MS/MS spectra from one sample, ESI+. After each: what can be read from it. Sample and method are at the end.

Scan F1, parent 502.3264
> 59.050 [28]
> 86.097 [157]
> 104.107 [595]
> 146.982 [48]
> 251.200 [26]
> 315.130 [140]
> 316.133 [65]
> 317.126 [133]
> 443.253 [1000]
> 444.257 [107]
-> Ion C24H50NNaO6P+, likely [M+Na]+ of C24H50NO6P; structure open. Likely class: Glycerophospholipids. Confidence 0.97. Elutes at 22.6 min.
Assigned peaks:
86.097 C5H12N+
104.107 C5H14NO+
146.982 C2H5NaO4P+
443.253 C21H41NaO6P+ loss of C3H9N

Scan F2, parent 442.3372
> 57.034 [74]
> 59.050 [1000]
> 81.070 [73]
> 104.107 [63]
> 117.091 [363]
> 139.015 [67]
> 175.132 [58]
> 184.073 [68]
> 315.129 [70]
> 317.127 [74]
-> Likely PPG (7), CC(O)COC(C)COC(C)COC(C)COC(C)COC(C)COC(C)CO or a close isomer (C21H44O8, [M+NH4]+). Likely class: Organooxygen compounds. Confidence 0.89. Elutes at 22.6 min.
Ranked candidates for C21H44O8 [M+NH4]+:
33% PPG (7), CC(O)COC(C)COC(C)COC(C)COC(C)COC(C)COC(C)CO
6% CC(O)COCC(C)OCC(C)OCC(C)OCC(C)OCC(C)OCC(C)O
61% none of these
Assigned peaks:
57.034 C3H5O+
59.050 C3H7O+
81.070 C6H9+
117.091 C6H13O2+
175.132 C9H19O3+

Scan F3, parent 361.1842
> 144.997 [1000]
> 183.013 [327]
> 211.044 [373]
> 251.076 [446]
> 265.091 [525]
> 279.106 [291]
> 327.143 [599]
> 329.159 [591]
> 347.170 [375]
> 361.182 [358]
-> Neutral losses: CH4O to 329.159. Elutes at 22.6 min.

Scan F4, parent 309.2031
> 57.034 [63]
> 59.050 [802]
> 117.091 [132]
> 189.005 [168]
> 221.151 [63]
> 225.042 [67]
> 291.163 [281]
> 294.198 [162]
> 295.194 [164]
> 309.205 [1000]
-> Ion formula probably C16H30NaO4+. Confidence 0.59. Elutes at 22.7 min.
Assigned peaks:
57.034 C3H5O+
59.050 C3H7O+
117.091 C6H13O2+
221.151 C12H22NaO2+ loss of C4H8O2
309.205 C16H30NaO4+ (precursor)

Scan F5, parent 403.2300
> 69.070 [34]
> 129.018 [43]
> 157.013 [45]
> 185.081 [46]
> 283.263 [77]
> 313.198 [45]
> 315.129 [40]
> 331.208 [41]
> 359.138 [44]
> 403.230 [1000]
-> Small ions: 69.070 C5H9+. Elutes at 22.7 min.

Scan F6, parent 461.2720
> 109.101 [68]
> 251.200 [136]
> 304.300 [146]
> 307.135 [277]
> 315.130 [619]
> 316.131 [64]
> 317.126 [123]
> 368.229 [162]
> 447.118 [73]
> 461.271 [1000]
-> Ion formula probably C21H42NaO9+. The call may need more than this one scan. Elutes at 22.7 min.

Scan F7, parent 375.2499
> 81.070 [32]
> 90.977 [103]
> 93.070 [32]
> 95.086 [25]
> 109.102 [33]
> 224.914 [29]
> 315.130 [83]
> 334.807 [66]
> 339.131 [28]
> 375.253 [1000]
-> Composition C21H36NaO4+; not identified further. This ion alone may not settle the call. Elutes at 22.7 min.

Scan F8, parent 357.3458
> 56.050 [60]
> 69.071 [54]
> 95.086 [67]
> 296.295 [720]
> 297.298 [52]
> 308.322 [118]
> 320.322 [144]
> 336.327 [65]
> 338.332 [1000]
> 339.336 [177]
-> Small ions: 95.086 C7H11+, 69.071 C5H9+. Elutes at 22.7 min.

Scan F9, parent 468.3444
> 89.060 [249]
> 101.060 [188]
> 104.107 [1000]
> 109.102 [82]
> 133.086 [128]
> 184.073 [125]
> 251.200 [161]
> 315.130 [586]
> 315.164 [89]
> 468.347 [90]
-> Likely the lipid LPC O-15:0 (C23H50NO6P, [M+H]+). Confidence 0.81. Elutes at 22.7 min.
Assigned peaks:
101.060 C5H9O2+
104.107 C5H14NO+
109.102 C8H13+
184.073 C5H15NO4P+
468.347 C23H51NO6P+ (precursor)

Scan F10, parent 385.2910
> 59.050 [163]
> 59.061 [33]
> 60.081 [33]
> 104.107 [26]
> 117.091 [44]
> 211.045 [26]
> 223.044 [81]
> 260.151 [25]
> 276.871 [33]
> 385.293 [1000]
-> Tentatively 3,6,9,12-Tetraoxatetracosan-1-ol, CCCCCCCCCCCCOCCOCCOCCOCCO or a related isomer (C20H42O5, [M+Na]+). This ion alone may not settle the call. Confidence 0.51. Elutes at 22.7 min.
Assigned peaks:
59.050 C3H7O+
117.091 C6H13O2+
385.293 C20H42NaO5+ (precursor)

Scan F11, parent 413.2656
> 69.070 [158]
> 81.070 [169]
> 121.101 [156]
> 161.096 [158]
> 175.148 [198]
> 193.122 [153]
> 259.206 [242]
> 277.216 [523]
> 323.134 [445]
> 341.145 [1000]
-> Ion formula probably C24H38NaO4+. This scan alone may not settle the call. Confidence 0.83. Elutes at 22.7 min.
Ranked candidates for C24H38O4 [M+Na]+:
19% Dioctyl Phthalate, CCCCCCCCOC(=O)c1ccccc1C(=O)OCCCCCCCC
8% Diisooctyl phthalate, CC(C)CCCCCOC(=O)c1ccccc1C(=O)OCCCCCC(C)C
5% CCCCCCC(C)OC(=O)c1ccccc1C(=O)OC(C)CCCCCC
68% none of these
Assigned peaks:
69.070 C5H9+
81.070 C6H9+
121.101 C9H13+
161.096 C11H13O+
175.148 C13H19+
193.122 C12H17O2+
259.206 C18H27O+
277.216 C18H29O2+

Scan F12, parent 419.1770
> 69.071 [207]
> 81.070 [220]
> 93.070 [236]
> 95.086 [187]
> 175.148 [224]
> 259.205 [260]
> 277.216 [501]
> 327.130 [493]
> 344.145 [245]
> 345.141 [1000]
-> Small ions: 95.086 C7H11+, 93.070 C7H9+, 81.070 C6H9+, 69.071 C5H9+. Elutes at 22.7 min.

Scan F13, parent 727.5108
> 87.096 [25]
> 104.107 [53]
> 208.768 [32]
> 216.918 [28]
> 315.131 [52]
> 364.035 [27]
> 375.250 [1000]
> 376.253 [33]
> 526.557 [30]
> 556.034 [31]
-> Composition C42H72NaO8+; not identified further. This ion alone may not settle the call. Elutes at 22.8 min.

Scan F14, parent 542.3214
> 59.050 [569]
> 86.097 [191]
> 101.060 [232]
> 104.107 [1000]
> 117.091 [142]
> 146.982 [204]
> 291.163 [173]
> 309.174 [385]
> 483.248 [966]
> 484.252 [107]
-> Ion C26H50NNaO7P+, likely [M+Na]+ of C26H50NO7P; structure open. Likely class: Glycerophospholipids. Confidence 0.96. Elutes at 22.8 min.
Assigned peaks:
59.050 C3H7O+
86.097 C5H12N+
101.060 C5H9O2+
104.107 C5H14NO+
117.091 C6H13O2+
146.982 C2H5NaO4P+
483.248 C23H41NaO7P+ loss of C3H9N

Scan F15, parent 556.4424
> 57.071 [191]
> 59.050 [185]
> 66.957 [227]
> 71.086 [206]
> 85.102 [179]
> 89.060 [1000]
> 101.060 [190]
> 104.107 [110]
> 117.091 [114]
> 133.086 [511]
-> Likely Octaethylene glycol monododecyl ether, CCCCCCCCCCCCOCCOCCOCCOCCOCCOCCOCCOCCO or a close isomer (C28H58O9, [M+NH4]+). Likely class: Organooxygen compounds. Confidence 0.72. Elutes at 22.8 min.
Ranked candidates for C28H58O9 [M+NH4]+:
72% Octaethylene glycol monododecyl ether, CCCCCCCCCCCCOCCOCCOCCOCCOCCOCCOCCOCCO
28% none of these
Assigned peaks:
57.071 C4H9+
59.050 C3H7O+
71.086 C5H11+
85.102 C6H13+
89.060 C4H9O2+
101.060 C5H9O2+
117.091 C6H13O2+
133.086 C6H13O3+

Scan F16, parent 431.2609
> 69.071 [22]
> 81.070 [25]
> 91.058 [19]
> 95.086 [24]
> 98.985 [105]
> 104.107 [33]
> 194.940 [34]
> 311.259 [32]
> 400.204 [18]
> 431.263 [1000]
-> Small ions: 104.107 C5H14NO+, 95.086 C7H11+, 81.070 C6H9+, 69.071 C5H9+. Often a marker: 104.107 (choline); isomers are possible. Elutes at 22.8 min.

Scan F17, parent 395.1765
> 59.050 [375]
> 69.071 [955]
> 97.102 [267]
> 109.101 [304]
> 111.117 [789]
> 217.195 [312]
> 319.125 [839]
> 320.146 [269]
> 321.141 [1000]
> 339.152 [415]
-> Neutral losses: C2H5NO2 to 320.146. Small ions: 111.117 C8H15+, 109.101 C8H13+, 97.102 C7H13+, 69.071 C5H9+, 59.050 C3H7O+. Ranked ion formulas (unconfirmed): C25H28ClO2+ (score 0.22, explains 84%). Elutes at 22.8 min.

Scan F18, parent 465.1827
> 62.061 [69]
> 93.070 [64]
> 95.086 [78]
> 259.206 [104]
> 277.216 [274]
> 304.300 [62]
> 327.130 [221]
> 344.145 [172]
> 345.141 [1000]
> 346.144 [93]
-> Small ions: 95.086 C7H11+, 93.070 C7H9+. Elutes at 22.9 min.

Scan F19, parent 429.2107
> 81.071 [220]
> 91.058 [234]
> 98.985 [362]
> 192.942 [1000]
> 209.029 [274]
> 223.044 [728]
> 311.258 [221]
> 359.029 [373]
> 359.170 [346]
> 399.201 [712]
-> Neutral losses: CH2O to 399.201. Small ions: 81.071 C6H9+. Elutes at 22.9 min.

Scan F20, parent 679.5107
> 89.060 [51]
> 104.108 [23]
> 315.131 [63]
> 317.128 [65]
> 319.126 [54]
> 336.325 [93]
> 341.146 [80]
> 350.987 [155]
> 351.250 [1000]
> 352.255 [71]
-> Ion formula probably C38H72NaO8+. Elutes at 22.9 min.

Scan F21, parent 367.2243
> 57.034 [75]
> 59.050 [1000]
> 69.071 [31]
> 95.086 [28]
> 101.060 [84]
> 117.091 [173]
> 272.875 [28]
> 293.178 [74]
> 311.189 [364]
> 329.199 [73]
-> Likely the lipid MG 16:1 (C19H36O4, [M+K]+). This ion alone may not settle the call. Confidence 0.83. Elutes at 22.9 min.
Assigned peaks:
57.034 C3H5O+
59.050 C3H7O+
101.060 C5H9O2+
117.091 C6H13O2+

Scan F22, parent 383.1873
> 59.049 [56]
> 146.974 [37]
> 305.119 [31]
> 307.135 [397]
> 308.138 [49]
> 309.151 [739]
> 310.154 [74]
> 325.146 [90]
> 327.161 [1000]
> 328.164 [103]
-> Reads as iron adduct ion (FeC14H37N3O3S+). Confidence 0.61. Elutes at 22.9 min.

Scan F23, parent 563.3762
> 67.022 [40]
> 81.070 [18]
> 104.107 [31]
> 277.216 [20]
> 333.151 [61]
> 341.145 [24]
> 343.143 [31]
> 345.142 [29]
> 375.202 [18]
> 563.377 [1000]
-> Composition C27H56NaO10+; not identified further. This ion alone may not settle the call. Elutes at 22.9 min.

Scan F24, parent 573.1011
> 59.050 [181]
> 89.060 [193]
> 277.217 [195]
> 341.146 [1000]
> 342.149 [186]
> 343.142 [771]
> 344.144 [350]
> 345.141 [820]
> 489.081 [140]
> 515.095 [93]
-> Small ions: 89.060 C4H9O2+. Often a marker: 89.060 (polyethylene glycol unit); isomers are possible. Elutes at 22.9 min.

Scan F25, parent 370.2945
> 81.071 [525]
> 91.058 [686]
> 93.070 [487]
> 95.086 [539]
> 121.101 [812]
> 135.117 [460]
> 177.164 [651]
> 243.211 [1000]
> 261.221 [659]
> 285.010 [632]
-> Tentatively the lipid MG 18:3 (C21H36O4, [M+NH4]+). Confidence 0.51. Elutes at 22.9 min.
Assigned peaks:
81.071 C6H9+
93.070 C7H9+
95.086 C7H11+
121.101 C9H13+
135.117 C10H15+
177.164 C13H21+
243.211 C18H27+
261.221 C18H29O+

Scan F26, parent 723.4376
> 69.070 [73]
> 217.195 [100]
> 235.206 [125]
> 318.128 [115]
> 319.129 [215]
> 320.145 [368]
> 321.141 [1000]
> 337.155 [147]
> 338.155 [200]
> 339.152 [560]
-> Small ions: 69.070 C5H9+. Elutes at 22.9 min.

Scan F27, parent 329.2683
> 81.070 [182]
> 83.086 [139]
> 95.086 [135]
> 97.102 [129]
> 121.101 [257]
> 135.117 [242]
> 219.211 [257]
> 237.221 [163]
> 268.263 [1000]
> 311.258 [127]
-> Composition C19H37O4+; not identified further. Likely class: Glycerolipids. Confidence 1.00. Elutes at 22.9 min.
Assigned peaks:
81.070 C6H9+
83.086 C6H11+
95.086 C7H11+
97.102 C7H13+
121.101 C9H13+
135.117 C10H15+
219.211 C16H27+
237.221 C16H29O+ loss of C3H8O3

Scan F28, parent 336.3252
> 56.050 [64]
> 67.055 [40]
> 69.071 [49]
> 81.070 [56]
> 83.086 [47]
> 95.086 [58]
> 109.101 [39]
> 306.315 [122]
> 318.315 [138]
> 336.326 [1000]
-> Tentatively the lipid SPB 22:2;O2 (C22H43NO2, [M+H-H2O]+). Confidence 0.53. Elutes at 23.0 min.
Assigned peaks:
56.050 C3H6N+
67.055 C5H7+
69.071 C5H9+
81.070 C6H9+
83.086 C6H11+
95.086 C7H11+
109.101 C8H13+
318.315 C22H40N+ loss of H2O
336.326 C22H42NO+ (precursor)

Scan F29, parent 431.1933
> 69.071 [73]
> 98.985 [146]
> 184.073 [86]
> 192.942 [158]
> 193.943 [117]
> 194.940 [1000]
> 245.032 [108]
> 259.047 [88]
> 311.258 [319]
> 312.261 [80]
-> Small ions: 69.071 C5H9+. Elutes at 23.0 min.

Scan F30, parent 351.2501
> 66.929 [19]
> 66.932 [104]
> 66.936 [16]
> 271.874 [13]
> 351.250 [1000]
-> Composition C19H36NaO4+; not identified further. This ion alone may not settle the call. Elutes at 23.0 min.

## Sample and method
Source: Bathymodiolus puteoserpentis
Mass spectrometer: Q Exactive
Preparation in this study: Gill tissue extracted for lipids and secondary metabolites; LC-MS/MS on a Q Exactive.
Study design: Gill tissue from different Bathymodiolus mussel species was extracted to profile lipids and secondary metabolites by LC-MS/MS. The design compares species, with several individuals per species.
Sample metadata: material: gill tissue
Dataset: Bathymodiolus comp
